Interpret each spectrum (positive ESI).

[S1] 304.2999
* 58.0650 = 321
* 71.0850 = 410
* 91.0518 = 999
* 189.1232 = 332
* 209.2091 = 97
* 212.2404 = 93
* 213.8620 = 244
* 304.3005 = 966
Tentative composition C21H38N+. The call may need more than this one scan. Retention 686 s.

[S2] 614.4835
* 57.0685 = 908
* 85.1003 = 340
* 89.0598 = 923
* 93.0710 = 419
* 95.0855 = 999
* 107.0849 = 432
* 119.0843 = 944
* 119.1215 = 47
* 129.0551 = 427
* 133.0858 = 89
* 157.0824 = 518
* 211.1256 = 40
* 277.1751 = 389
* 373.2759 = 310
By mass alone: 129.0551 C6H9O3+, 107.0849 C8H11+, 95.0855 C7H11+, 89.0598 C4H9O2+, 85.1003 C6H13+. Commonly read as 89.0598 (polyethylene glycol unit), though other structures fit. Retention 688 s.

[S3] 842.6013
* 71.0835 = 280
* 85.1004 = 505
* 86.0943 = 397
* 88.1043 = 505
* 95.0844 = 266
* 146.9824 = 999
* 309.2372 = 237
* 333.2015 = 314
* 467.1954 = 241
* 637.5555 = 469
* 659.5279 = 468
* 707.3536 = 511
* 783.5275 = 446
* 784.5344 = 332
Tentatively the lipid PC O-40:6 (C48H86NO7P, [M+Na]+). Confidence 0.57. Retention 707 s.
Annotated peaks: m/z 85.1004 C6H13+ | m/z 146.9824 C2H5NaO4P+ | m/z 783.5275 C45H77NaO7P+ (loss of C3H9N) | m/z 784.5344 C45H78NaO7P+•

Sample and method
Source: Tunicata
Mass spectrometer: 6545 Q-TOF LC/MS
Preparation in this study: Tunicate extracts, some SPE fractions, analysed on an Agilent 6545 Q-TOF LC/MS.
Material: tunicate
Method: Agilent 6545 Q-TOF LC/MS
Dataset: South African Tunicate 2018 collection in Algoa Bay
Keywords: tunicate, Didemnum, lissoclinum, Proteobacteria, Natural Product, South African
